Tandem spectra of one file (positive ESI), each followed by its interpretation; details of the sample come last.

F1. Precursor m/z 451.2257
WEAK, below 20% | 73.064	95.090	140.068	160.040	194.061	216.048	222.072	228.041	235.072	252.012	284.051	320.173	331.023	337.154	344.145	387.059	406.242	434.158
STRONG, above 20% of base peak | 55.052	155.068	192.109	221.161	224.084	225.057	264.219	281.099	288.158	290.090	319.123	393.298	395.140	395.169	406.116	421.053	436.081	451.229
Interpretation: Tentative composition C22H36NaO8+. This ion alone may not settle the call. Much of the strong signal is not assigned to this ion. Eluted at 1.9 min.

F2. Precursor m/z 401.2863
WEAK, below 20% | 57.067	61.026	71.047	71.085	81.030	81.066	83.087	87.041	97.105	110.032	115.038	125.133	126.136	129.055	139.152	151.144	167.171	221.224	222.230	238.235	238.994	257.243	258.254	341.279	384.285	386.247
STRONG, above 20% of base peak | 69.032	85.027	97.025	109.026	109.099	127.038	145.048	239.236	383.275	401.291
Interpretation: Precursor loses H2O to 383.275, C6H10O5 to 239.236. Small ions: 125.133 C9H17+, 71.085 C5H11+. Candidate ion formulas, none certain: C20H42NaO6+, score 0.16. Eluted at 2.2 min.

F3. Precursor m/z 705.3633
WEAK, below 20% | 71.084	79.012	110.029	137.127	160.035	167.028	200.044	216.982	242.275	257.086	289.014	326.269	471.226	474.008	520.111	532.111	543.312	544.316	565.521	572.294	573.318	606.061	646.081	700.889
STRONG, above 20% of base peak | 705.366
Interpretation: Precursor loses C5H8O4 to 573.318, C6H10O5 to 543.312. Small ions: 71.084 C5H11+. Eluted at 2.2 min.

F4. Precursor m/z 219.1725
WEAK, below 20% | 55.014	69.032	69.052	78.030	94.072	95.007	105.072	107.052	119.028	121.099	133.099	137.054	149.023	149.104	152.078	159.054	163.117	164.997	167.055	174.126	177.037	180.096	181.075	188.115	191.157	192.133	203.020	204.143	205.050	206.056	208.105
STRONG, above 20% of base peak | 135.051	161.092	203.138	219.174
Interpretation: Ion formula C15H23O+; adduct and structure open. A better scan would help confirm this. Much of the strong signal is not assigned to this ion. Eluted at 1.8 min.

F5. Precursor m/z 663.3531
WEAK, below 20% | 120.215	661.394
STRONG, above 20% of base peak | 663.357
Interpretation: Tentative composition C31H52N4NaO10+. This ion alone may not settle the call. Eluted at 2.1 min.

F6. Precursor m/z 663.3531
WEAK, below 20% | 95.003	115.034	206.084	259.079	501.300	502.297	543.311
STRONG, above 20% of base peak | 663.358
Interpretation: Tentative composition C31H52N4NaO10+. This ion alone may not settle the call. (p = 0.58). Eluted at 2.0 min.

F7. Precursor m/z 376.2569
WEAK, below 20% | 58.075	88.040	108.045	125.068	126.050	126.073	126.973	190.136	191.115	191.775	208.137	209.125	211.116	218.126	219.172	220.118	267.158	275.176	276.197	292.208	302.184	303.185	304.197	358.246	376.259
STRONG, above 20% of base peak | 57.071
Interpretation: Tentatively CC(C)(C)C(=O)Nc1cc(NC(=O)C(C)(C)C)cc(NC(=O)C(C)(C)C)c1 (C21H33N3O3, [M+H]+). (p = 0.62). Eluted at 2.1 min.
Peak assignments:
  376.259 C21H34N3O3+ (precursor)
  302.184 C17H24N3O2+
  275.176 C16H23N2O2+
  218.126 C12H16N3O+
  191.115 C11H15N2O+
  57.071 C4H9+
Chance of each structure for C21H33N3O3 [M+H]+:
  62% CC(C)(C)C(=O)Nc1cc(NC(=O)C(C)(C)C)cc(NC(=O)C(C)(C)C)c1
  7% CC(C)CC(=O)Nc1cc(NC(=O)C(C)(C)C)cc(NC(=O)C(C)(C)C)c1
  3% CC(C)(C)C(=O)Nc1cccc(NC(=O)C(C)(C)C)c1NC(=O)C(C)(C)C
  3% CC(C)(C)C(=O)Nc1ccc(NC(=O)C(C)(C)C)c(NC(=O)C(C)(C)C)c1
  25% none of these

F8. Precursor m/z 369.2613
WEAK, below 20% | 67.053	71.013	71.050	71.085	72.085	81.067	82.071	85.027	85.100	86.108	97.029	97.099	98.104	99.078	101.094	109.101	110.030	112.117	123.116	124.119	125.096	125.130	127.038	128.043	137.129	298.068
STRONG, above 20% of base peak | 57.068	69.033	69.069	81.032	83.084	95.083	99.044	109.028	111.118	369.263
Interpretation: Candidate ion formulas, none certain: C21H37O5+, score 0.64. The first would be C21H36O5 as [M+H]+. Assuming C21H37O5+: peaks explained: 127.038 C6H7O3+, 125.096 C8H13O+, 123.116 C9H15+, 111.118 C8H15+, 109.101 C8H13+, 109.028 C6H5O2+, 101.094 C6H13O+, 99.044 C5H7O2+, 97.099 C7H13+, 97.029 C5H5O2+, 85.100 C6H13+, 85.027 C4H5O2+, 83.084 C6H11+, 81.032 C5H5O+, 71.085 C5H11+, 71.050 C4H7O+, 71.013 C3H3O2+, 69.069 C5H9+, 69.033 C4H5O+, 67.053 C5H7+, 57.068 C4H9+. Eluted at 2.1 min.

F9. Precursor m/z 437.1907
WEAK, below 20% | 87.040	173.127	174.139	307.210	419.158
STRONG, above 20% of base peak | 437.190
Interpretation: Tentative composition C24H30NaO6+. This ion alone may not settle the call. Eluted at 2.2 min.

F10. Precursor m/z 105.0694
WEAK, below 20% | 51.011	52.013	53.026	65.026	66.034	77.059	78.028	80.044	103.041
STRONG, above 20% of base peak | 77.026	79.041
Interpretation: Tentative composition C8H9+. A better scan would help confirm this. Much of the strong signal is not assigned to this ion. Eluted at 2.0 min.

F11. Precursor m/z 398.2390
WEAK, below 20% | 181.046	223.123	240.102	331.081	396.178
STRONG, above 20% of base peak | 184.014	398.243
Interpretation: Ion formula C21H33N3NaO3+; adduct and structure open. This ion alone may not settle the call. Eluted at 2.1 min.

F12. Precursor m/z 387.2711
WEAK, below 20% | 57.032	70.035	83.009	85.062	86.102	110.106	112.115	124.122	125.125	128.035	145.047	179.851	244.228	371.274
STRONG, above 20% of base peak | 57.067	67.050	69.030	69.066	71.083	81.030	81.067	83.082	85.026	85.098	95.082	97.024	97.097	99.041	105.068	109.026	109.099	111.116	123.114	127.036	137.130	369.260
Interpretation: Tentative composition C21H39O6+. A better scan would help confirm this. Much of the strong signal is not assigned to this ion. Eluted at 2.0 min.

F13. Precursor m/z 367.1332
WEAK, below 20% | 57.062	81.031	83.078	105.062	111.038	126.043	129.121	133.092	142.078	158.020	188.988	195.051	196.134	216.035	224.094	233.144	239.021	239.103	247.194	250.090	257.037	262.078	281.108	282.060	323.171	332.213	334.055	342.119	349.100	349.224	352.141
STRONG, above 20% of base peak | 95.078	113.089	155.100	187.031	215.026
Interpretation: Ion formula C16H24NaO8+; adduct and structure open. A better scan would help confirm this. Much of the strong signal is not assigned to this ion. Eluted at 1.9 min.

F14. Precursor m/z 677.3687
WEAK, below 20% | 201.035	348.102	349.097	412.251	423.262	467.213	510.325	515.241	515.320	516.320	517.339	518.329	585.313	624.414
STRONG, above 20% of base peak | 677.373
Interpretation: Precursor loses C6H10O5 to 515.320. Eluted at 2.2 min.

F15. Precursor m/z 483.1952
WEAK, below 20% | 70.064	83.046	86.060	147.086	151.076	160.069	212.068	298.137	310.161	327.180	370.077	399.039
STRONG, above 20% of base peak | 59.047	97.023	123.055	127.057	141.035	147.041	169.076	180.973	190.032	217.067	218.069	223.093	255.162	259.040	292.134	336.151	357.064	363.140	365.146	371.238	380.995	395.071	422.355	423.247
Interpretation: Small ions: 86.060 C4H8NO+, 70.064 C4H8N+. Eluted at 1.9 min.

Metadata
Organism or sample type: Antarctic bacteria
MS platform: Agilent QTOF
Medium: R2YE
Treatment: sodium nitroprusside (SNP)
Study: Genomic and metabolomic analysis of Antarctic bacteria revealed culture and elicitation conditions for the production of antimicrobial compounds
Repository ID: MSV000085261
